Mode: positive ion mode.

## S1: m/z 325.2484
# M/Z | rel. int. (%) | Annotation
154.1225 | 100 | C9H16NO+
171.1491 | 61 | C9H19N2O+
109.1014 | 11 | C8H13+
155.1258 | 11 | 
172.1523 | 7 | 
325.2478 | 5 | C18H33N2O3+ (precursor)
164.9298 | 5 | 
67.0549 | 5 | C5H7+
137.0962 | 4 | 
59.0499 | 3 | 
56.0502 | 3 | 
95.0859 | 3 | 
125.0962 | 3 | 
Call: C18H33N2O3+; most likely C18H32N2O3 as [M+H]+. No structure assigned. tR 3.3 min.

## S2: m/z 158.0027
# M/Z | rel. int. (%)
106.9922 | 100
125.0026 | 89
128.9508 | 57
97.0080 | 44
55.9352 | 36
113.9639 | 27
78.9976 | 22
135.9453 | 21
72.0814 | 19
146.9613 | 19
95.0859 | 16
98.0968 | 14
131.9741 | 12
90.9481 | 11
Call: Formula: undetermined. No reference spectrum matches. tR 3.3 min.

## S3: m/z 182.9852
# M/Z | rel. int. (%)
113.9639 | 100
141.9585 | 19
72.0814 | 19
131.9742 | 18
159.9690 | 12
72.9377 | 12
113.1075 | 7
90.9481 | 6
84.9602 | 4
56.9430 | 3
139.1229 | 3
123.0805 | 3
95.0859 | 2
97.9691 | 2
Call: Likely inorganic or metal-containing ion. tR 3.3 min.

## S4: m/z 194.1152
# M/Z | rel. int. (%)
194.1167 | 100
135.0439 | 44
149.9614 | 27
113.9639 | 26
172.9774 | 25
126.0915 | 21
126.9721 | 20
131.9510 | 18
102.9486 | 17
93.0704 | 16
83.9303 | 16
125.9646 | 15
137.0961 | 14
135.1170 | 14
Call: Likely inorganic or metal-containing ion. This scan alone may not settle the call. tR 3.3 min.

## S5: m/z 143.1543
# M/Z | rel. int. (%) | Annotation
114.1153 | 100 | 
100.1124 | 76 | C6H14N+ (loss of C2H5N)
84.9602 | 58 | 
120.0237 | 28 | 
121.9662 | 23 | 
72.0814 | 23 | C4H10N+ (loss of C4H9N)
79.0184 | 17 | 
143.1542 | 13 | C8H19N2+ (precursor)
85.0765 | 11 | C4H9N2+ (loss of C4H10)
122.0193 | 10 | 
102.9706 | 9 | 
115.1187 | 8 | 
103.9559 | 7 | 
88.0236 | 7 | 
Call: C8H19N2+; most likely C8H18N2 as [M+H]+. No structure assigned. tR 3.3 min.

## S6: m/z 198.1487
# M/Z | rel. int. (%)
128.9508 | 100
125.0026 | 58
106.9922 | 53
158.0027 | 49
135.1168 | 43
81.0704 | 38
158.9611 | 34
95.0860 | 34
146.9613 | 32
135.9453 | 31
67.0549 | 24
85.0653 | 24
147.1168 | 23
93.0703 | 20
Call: Best ion formula, uncertain: C11H20NO2+. This scan alone may not settle the call. Much of the strong signal is not assigned to this ion. tR 3.3 min.

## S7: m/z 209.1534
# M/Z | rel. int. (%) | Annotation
149.0596 | 100 | 
105.0338 | 51 | C7H5O+
99.0444 | 30 | C5H7O2+
99.0808 | 26 | C6H11O+
109.1014 | 24 | C8H13+
153.0908 | 21 | C9H13O2+ (loss of C4H8)
133.1011 | 14 | C10H13+ (loss of C3H8O2)
93.0703 | 14 | C7H9+
71.0498 | 9 | C4H7O+
127.0754 | 9 | C7H11O2+ (loss of C6H10)
83.0496 | 8 | C5H7O+
111.0806 | 7 | C7H11O+ (loss of C6H10O)
173.1323 | 6 | C13H17+ (loss of 2 H2O)
109.0650 | 5 | C7H9O+
Call: C13H21O2+; most likely C13H20O2 as [M+H]+. No structure assigned. tR 3.3 min.

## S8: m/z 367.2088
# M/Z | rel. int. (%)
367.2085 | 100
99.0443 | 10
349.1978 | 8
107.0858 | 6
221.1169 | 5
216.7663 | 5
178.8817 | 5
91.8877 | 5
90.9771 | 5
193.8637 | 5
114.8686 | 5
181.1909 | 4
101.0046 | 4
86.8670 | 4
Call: Best ion formula, uncertain: C18H32NaO6+. tR 3.3 min.

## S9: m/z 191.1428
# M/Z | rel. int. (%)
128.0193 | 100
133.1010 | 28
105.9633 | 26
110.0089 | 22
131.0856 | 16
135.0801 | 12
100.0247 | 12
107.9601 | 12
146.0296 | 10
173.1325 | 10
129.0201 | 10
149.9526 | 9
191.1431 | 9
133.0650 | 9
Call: Ion formula C13H19O+; adduct and structure open. Much of the strong signal is not assigned to this ion. tR 3.3 min.

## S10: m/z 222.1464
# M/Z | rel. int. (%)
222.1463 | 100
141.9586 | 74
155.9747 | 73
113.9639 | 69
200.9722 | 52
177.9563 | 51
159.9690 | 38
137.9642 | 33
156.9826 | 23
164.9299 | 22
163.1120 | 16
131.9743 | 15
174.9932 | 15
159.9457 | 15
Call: Likely inorganic or metal-containing ion. tR 3.4 min.

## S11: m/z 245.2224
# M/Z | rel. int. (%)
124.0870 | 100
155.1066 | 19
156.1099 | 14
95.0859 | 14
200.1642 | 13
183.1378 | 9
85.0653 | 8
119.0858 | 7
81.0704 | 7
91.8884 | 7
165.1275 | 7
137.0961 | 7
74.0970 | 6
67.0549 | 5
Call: Neutral losses: C2H7N to 200.1642. Fragments with one fitting formula: 95.0859 C7H11+, 85.0653 C5H9O+. Formula: undetermined. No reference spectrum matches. tR 3.4 min.

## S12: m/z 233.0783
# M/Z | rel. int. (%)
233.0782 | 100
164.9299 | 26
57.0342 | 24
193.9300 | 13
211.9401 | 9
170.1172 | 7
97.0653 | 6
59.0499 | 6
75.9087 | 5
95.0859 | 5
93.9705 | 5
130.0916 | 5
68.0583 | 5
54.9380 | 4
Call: Ion formula C11H14NaO4+; adduct and structure open. This scan alone may not settle the call. tR 3.4 min.

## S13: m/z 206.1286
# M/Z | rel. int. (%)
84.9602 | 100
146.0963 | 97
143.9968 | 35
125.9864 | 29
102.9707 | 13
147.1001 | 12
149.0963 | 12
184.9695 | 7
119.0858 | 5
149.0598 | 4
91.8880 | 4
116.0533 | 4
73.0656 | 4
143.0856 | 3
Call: Fragments with one fitting formula: 149.0963 C10H13O+, 146.0963 C10H12N+. Formula: undetermined. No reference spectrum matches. tR 3.4 min.

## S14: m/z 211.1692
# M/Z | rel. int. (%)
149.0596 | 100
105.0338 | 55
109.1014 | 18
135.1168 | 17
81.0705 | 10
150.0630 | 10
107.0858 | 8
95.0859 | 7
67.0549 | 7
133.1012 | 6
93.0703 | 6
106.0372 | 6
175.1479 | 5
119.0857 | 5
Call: C13H23O2+; most likely C13H22O2 as [M+H]+. No structure assigned. Much of the strong signal is not assigned to this ion. tR 3.4 min.

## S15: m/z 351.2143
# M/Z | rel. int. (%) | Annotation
351.2139 | 100 | C18H32NaO5+ (precursor)
99.0444 | 14 | C5H7O2+
211.1329 | 12 | C12H19O3+
164.9302 | 12 | 
135.0804 | 12 | C9H11O+
125.0961 | 11 | C8H13O+
109.0650 | 10 | C7H9O+
333.2036 | 10 | C18H30NaO4+ (loss of H2O)
101.0599 | 9 | C5H9O2+
153.0912 | 8 | C9H13O2+
183.1015 | 8 | C10H15O3+
193.1223 | 8 | C12H17O2+
90.9772 | 8 | 
95.0496 | 8 | C6H7O+
Call: Best ion formula, uncertain: C18H32NaO5+. Another ion of the same compound would help confirm this. tR 3.4 min.

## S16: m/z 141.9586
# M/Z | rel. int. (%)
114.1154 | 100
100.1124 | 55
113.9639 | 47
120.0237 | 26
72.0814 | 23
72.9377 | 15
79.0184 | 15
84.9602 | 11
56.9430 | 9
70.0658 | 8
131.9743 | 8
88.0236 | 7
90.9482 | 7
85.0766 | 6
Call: Reads as iron adduct ion (FeC3H4NO2+). tR 3.5 min.

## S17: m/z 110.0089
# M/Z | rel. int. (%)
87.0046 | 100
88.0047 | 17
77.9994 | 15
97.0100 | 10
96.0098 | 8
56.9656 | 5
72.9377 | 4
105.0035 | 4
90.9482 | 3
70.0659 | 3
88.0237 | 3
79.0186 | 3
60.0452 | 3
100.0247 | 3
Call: Reads as magnesium adduct ion (MgC3H4NO2+). tR 3.6 min.

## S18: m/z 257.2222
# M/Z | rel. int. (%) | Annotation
212.1643 | 100 | C12H22NO2+ (loss of C2H7N)
149.1325 | 60 | C11H17+
195.1377 | 43 | 
93.0703 | 22 | C7H9+
81.0705 | 22 | C6H9+
159.1171 | 21 | 
213.1678 | 19 | 
135.1169 | 19 | C10H15+
95.0860 | 16 | C7H11+
121.1014 | 14 | C9H13+
150.1360 | 13 | 
177.1272 | 13 | 
67.0550 | 13 | C5H7+
217.0806 | 10 | 
Call: Best ion formula, uncertain: C14H29N2O2+. Another ion of the same compound would help confirm this. tR 3.6 min.

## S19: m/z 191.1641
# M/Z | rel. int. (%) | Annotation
59.0499 | 100 | C3H7O+
135.1168 | 30 | 
128.0193 | 22 | 
57.0706 | 20 | C4H9+
133.1012 | 12 | 
175.1481 | 12 | 
107.0858 | 7 | C8H11+ (loss of C2H12O3)
119.0857 | 5 | 
110.0089 | 5 | 
93.0703 | 4 | C7H9+ (loss of C3H14O3)
60.0532 | 4 | 
105.9633 | 4 | 
105.0702 | 3 | 
146.0297 | 3 | 
Call: C10H23O3+; most likely C10H22O3 as [M+H]+. No structure assigned. tR 3.6 min.
Candidates for C10H22O3 [M+H]+, with the chance of each: 1-(1-butoxypropan-2-yloxy)propan-2-ol, CCCCOCC(C)OCC(C)O: 0.17; other: 0.83

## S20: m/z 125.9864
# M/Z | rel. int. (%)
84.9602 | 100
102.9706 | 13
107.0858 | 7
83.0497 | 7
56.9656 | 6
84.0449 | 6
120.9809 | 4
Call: Reads as calcium adduct ion (CaC3H4NO2+). tR 3.7 min.

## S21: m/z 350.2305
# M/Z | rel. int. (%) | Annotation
350.2298 | 100 | C18H33NNaO4+ (precursor)
250.1411 | 13 | C12H21NNaO3+
283.0894 | 9 | 
194.1152 | 5 | C9H17NNaO2+
123.0804 | 3 | C8H11O+
90.9771 | 3 | 
99.0809 | 3 | C6H11O+
333.2049 | 3 | C18H30NaO4+ (loss of NH3)
85.0653 | 3 | C5H9O+
149.0962 | 3 | C10H13O+
195.1006 | 2 | 
266.2956 | 2 | 
121.1008 | 2 | C9H13+
283.1024 | 2 | 
Call: Best ion formula, uncertain: C18H33NNaO4+. This scan alone may not settle the call. tR 3.7 min.

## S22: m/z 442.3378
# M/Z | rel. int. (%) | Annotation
59.0499 | 100 | C3H7O+
117.0911 | 36 | C6H13O2+
74.0970 | 20 | 
175.1327 | 12 | C9H19O3+
125.0960 | 7 | C8H13O+
151.1117 | 6 | C10H15O+
328.7433 | 6 | 
173.0957 | 6 | C12H13O+
432.7097 | 6 | 
283.9437 | 5 | 
153.0905 | 5 | C9H13O2+
265.8373 | 5 | 
167.1070 | 5 | C10H15O2+
254.1831 | 5 | 
Call: [M+NH4]+ of C21H44O8, probably PPG (7), CC(O)COC(C)COC(C)COC(C)COC(C)COC(C)COC(C)CO. tR 3.7 min.
Candidates for C21H44O8 [M+NH4]+, with the chance of each: PPG (7), CC(O)COC(C)COC(C)COC(C)COC(C)COC(C)COC(C)CO: 0.81; other: 0.19

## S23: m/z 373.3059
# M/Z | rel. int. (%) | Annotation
172.1330 | 100 | C9H18NO2+
292.2265 | 61 | 
155.1066 | 36 | C9H15O2+
210.1488 | 30 | 
109.1013 | 30 | C8H13+
293.2109 | 25 | 
193.1221 | 23 | C12H17O2+
90.9772 | 23 | 
173.1173 | 22 | C9H17O3+
275.2008 | 19 | 
74.0970 | 11 | C4H12N+
95.0860 | 11 | C7H11+
107.0858 | 9 | C8H11+
67.0548 | 9 | C5H7+
Call: Best ion formula, uncertain: C20H41N2O4+. Another ion of the same compound would help confirm this. tR 3.7 min.

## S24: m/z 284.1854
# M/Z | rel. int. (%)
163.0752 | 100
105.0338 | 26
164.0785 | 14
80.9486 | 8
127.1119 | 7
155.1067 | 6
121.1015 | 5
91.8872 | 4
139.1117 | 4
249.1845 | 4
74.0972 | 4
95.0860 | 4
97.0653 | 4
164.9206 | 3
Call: C15H26NO4+; most likely C15H22O4 as [M+NH4]+. No structure assigned. Much of the strong signal is not assigned to this ion. tR 3.7 min.

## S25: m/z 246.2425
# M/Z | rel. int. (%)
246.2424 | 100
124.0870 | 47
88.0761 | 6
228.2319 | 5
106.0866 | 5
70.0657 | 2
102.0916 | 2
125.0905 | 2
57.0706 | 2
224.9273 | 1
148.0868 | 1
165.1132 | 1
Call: Ion formula C14H32NO2+; adduct and structure open. tR 3.7 min.

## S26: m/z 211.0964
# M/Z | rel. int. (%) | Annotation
149.0597 | 100 | C9H9O2+ (*CCOC(=O)c1ccccc1)
105.0338 | 62 | C7H5O+ benzoyl
150.0631 | 12 | 
167.1542 | 9 | 
141.1385 | 8 | 
139.1228 | 6 | 
96.0812 | 6 | 
125.0964 | 6 | C8H13O+ (loss of C3H2O3)
93.0704 | 6 | C7H9+
81.0705 | 6 | C6H9+
126.1278 | 5 | 
106.0371 | 5 | 
133.1012 | 4 | C10H13+ (loss of CH2O4)
149.1325 | 4 | 
Call: [M+H]+ of C11H14O4, probably 2-(2-Hydroxyethoxy)ethyl benzoate, O=C(OCCOCCO)c1ccccc1. tR 3.8 min.
Candidates for C11H14O4 [M+H]+, with the chance of each: 2-(2-Hydroxyethoxy)ethyl benzoate, O=C(OCCOCCO)c1ccccc1: 0.72; other: 0.28

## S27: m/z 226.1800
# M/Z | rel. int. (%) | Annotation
90.9771 | 100 | 
180.1746 | 39 | C12H22N+ (loss of CH2O2)
226.1799 | 35 | C13H24NO2+ (precursor)
81.0705 | 22 | C6H9+
95.0860 | 20 | C7H11+
163.1480 | 18 | C12H19+ (loss of CH5NO2)
209.1534 | 17 | C13H21O2+ (loss of NH3)
107.0858 | 17 | C8H11+
83.0861 | 14 | C6H11+
97.1016 | 14 | C7H13+
69.0705 | 12 | C5H9+
109.1015 | 11 | C8H13+
149.0596 | 11 | 
121.1012 | 11 | C9H13+
Call: Best ion formula, uncertain: C13H24NO2+. tR 3.8 min.

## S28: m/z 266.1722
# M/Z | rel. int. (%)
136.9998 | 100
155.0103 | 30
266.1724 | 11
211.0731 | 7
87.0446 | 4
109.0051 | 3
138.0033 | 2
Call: Ion formula C13H25NNaO3+; adduct and structure open. Another ion of the same compound would help confirm this. tR 3.8 min.

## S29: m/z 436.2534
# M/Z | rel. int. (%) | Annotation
227.1275 | 100 | C12H19O4+
213.1120 | 80 | C11H17O4+
401.2164 | 69 | 
125.0964 | 45 | C8H13O+
83.0861 | 41 | C6H11+
245.1380 | 39 | C12H21O5+
231.1227 | 38 | C11H19O5+
97.1016 | 31 | C7H13+
175.0964 | 30 | C8H15O4+
189.1119 | 29 | C9H17O4+
111.0807 | 22 | C7H11O+
228.1311 | 21 | 
157.0859 | 20 | C8H13O3+
383.2062 | 20 | C20H31O7+ (loss of 2 H2O + NH3)
Call: Best ion formula, uncertain: C20H38NO9+. tR 3.8 min.

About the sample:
Organism: Homo sapiens
Instrument: Q Exactive
Study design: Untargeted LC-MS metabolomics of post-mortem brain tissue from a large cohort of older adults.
Sample metadata: material: brain tissue
Project: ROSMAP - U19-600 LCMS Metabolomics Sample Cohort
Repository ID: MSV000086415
